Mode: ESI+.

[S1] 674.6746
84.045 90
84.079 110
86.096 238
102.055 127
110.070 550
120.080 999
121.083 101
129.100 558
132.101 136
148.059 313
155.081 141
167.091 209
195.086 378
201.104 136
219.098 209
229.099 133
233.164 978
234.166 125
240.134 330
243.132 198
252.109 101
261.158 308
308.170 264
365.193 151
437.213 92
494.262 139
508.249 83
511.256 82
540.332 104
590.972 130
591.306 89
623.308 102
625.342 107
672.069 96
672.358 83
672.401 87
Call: Small ions: 102.055 C4H8NO2+, 86.096 C5H12N+, 84.079 C5H10N+, 84.045 C4H6NO+. Possible markers: 86.096 (leucine or isoleucine immonium). Formula: undetermined. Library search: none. RT = 3.3 min

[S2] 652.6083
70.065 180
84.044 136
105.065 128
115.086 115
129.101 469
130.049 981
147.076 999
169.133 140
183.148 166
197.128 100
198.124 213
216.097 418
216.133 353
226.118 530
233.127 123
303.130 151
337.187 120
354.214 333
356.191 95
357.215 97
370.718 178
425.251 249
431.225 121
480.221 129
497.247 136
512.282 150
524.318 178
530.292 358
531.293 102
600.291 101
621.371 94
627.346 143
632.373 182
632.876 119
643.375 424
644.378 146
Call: Small ions: 130.049 C5H8NO3+, 115.086 C5H11N2O+, 84.044 C4H6NO+, 70.065 C4H8N+. Possible markers: 70.065 (proline immonium). Formula: undetermined. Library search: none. RT = 3.3 min

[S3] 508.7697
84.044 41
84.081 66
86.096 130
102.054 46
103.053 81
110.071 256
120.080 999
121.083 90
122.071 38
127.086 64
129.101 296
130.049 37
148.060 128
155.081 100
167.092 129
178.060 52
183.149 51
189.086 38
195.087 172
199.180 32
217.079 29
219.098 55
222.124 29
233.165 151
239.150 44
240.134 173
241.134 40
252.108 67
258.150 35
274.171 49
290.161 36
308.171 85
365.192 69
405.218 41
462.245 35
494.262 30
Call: Small ions: 103.053 C8H7+, 86.096 C5H12N+, 84.081 C5H10N+. Formula: undetermined. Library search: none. RT = 3.3 min

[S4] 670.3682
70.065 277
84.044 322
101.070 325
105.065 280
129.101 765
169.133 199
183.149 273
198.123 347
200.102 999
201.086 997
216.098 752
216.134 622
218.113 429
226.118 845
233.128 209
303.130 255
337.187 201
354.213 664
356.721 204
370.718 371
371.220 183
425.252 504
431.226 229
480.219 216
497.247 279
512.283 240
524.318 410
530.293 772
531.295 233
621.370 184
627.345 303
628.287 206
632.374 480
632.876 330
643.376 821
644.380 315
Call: Small ions: 101.070 C4H9N2O+, 84.044 C4H6NO+, 70.065 C4H8N+. Possible markers: 84.044 (glutamate or glutamine fragment), 70.065 (proline immonium). Formula: undetermined. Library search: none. RT = 3.3 min

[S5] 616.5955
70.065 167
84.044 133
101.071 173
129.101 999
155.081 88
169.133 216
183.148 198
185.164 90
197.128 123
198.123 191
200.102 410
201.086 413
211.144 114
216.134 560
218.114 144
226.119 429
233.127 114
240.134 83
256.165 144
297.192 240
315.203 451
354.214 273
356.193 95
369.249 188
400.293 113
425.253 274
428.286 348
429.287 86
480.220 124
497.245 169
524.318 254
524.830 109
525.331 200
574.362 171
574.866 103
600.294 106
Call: Small ions: 101.071 C4H9N2O+, 84.044 C4H6NO+, 70.065 C4H8N+. Possible markers: 70.065 (proline immonium). Formula: undetermined. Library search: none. RT = 3.3 min

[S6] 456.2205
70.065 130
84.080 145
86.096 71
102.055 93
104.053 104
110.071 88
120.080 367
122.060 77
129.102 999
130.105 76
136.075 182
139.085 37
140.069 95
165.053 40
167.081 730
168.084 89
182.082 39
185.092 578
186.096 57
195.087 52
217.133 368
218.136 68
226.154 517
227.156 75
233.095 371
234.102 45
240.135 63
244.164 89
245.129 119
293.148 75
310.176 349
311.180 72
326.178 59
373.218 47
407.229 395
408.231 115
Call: Small ions: 102.055 C4H8NO2+, 86.096 C5H12N+, 84.080 C5H10N+, 70.065 C4H8N+. Formula: undetermined. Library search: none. RT = 3.4 min

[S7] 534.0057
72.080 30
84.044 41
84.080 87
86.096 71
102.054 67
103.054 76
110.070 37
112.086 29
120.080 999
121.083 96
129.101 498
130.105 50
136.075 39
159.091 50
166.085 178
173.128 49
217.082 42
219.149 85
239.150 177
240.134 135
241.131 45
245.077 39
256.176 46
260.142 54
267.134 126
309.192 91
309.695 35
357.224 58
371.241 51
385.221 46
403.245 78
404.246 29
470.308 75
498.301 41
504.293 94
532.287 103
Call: Small ions: 103.054 C8H7+, 102.054 C4H8NO2+, 86.096 C5H12N+, 84.080 C5H10N+. Formula: undetermined. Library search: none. RT = 3.4 min

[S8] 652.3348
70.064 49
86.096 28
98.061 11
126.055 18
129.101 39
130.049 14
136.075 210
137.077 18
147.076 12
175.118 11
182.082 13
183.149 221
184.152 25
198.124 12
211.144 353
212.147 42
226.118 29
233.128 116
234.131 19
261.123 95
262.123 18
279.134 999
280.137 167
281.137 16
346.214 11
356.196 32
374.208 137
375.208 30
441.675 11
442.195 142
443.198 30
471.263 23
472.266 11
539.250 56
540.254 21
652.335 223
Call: Tentatively CC(C)CC(N)C(=O)N1CCCC1C(=O)NC(Cc1ccc(O)cc1)C(=O)N1CCCC1C(=O)NC(Cc1ccc(O)cc1)C(=O)O or a related isomer (C34H45N5O8, [M+H]+). (p = 0.51). RT = 3.4 min.
Chance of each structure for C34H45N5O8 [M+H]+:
CC(C)CC(N)C(=O)N1CCCC1C(=O)NC(Cc1ccc(O)cc1)C(=O)N1CCCC1C(=O)NC(Cc1ccc(O)cc1)C(=O)O (0.24)
CCC(C)C(N)C(=O)N1CCCC1C(=O)NC(Cc1ccc(O)cc1)C(=O)N1CCCC1C(=O)NC(Cc1ccc(O)cc1)C(=O)O (in silico) (0.04)
none of these (0.72)
Annotated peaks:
652.335: C34H46N5O8+ precursor
442.195: C23H28N3O6+
279.134: C14H19N2O4+
261.123: C14H17N2O3+
233.128: C13H17N2O2+
211.144: C11H19N2O2+
183.149: C10H19N2O+
70.064: C4H8N+

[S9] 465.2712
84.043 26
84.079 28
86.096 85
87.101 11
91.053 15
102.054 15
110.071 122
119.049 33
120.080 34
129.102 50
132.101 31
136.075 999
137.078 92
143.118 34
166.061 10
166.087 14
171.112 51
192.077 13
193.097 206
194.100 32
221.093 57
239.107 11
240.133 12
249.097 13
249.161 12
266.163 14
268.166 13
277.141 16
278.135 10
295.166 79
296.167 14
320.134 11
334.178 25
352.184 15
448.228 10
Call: Best ion formula, uncertain: C23H37N4O6+. A better scan would help confirm this. (p = 0.74). RT = 3.4 min.
Annotated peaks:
193.097: C10H13N2O2+
171.112: C8H15N2O2+
110.071: C5H8N3+
86.096: C5H12N+

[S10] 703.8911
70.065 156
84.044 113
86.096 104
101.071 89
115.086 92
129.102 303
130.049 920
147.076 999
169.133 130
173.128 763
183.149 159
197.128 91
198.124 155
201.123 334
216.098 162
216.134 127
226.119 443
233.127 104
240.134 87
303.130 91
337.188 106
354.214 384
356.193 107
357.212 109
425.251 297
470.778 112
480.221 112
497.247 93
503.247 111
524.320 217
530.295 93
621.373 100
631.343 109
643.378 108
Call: Small ions: 130.049 C5H8NO3+, 115.086 C5H11N2O+, 101.071 C4H9N2O+, 86.096 C5H12N+, 84.044 C4H6NO+, 70.065 C4H8N+. Possible markers: 70.065 (proline immonium). Formula: undetermined. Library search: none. RT = 3.4 min

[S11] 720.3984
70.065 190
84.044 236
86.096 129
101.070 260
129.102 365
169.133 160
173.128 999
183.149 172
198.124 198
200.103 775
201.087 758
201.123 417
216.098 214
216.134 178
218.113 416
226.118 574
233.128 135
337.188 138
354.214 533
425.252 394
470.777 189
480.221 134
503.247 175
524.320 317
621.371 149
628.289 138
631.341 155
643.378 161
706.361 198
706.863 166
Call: Small ions: 101.070 C4H9N2O+, 86.096 C5H12N+, 84.044 C4H6NO+, 70.065 C4H8N+. Possible markers: 84.044 (glutamate or glutamine fragment), 70.065 (proline immonium). Formula: undetermined. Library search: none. RT = 3.4 min

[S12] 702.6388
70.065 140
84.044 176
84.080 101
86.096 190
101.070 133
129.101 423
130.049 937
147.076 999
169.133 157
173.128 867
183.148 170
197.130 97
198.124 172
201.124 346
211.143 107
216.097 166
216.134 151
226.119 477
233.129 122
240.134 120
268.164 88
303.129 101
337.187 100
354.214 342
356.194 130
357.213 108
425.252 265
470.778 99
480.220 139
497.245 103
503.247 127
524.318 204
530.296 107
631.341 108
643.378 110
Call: Small ions: 130.049 C5H8NO3+, 101.070 C4H9N2O+, 86.096 C5H12N+, 84.080 C5H10N+, 84.044 C4H6NO+, 70.065 C4H8N+. Possible markers: 86.096 (leucine or isoleucine immonium), 84.044 (glutamate or glutamine fragment). Formula: undetermined. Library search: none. RT = 3.4 min

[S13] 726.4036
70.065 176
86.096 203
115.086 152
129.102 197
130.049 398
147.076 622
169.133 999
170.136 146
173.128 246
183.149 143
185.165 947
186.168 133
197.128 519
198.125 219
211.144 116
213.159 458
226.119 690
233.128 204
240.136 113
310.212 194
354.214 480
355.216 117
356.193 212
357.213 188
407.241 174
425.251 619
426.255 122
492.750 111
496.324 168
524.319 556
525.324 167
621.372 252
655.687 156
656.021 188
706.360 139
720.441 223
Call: Small ions: 130.049 C5H8NO3+, 115.086 C5H11N2O+, 86.096 C5H12N+, 70.065 C4H8N+. Possible markers: 86.096 (leucine or isoleucine immonium), 70.065 (proline immonium). Formula: undetermined. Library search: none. RT = 3.4 min

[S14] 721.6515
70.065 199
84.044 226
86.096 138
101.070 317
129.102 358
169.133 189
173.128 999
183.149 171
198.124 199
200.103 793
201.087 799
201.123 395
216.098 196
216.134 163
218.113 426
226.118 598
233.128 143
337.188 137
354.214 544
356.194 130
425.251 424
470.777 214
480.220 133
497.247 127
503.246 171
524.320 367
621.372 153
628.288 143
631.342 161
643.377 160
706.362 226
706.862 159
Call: Small ions: 101.070 C4H9N2O+, 86.096 C5H12N+, 84.044 C4H6NO+, 70.065 C4H8N+. Possible markers: 84.044 (glutamate or glutamine fragment), 70.065 (proline immonium). Formula: undetermined. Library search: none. RT = 3.4 min

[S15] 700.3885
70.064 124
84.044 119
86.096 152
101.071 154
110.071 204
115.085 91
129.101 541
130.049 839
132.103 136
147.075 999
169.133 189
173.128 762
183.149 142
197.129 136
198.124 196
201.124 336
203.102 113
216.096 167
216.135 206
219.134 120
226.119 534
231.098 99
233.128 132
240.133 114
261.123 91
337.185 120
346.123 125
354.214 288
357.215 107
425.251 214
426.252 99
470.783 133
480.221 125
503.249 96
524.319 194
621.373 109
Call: Small ions: 130.049 C5H8NO3+, 115.085 C5H11N2O+, 101.071 C4H9N2O+, 86.096 C5H12N+, 84.044 C4H6NO+, 70.064 C4H8N+. Possible markers: 86.096 (leucine or isoleucine immonium). Formula candidates: C40H51FN5O5+ 0.21. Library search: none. RT = 3.4 min

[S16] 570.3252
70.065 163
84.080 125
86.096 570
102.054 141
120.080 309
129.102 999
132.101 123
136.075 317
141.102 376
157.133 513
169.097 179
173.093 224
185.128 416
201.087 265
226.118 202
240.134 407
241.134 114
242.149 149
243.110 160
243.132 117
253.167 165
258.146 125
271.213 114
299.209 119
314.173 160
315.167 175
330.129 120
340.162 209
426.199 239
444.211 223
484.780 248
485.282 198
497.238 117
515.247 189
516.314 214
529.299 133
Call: Best ion formula, uncertain: C29H48NO10+. The call may need more than this one scan. RT = 3.4 min

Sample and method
Organism or sample type: Mus musculus
Acquired on: impact
Method: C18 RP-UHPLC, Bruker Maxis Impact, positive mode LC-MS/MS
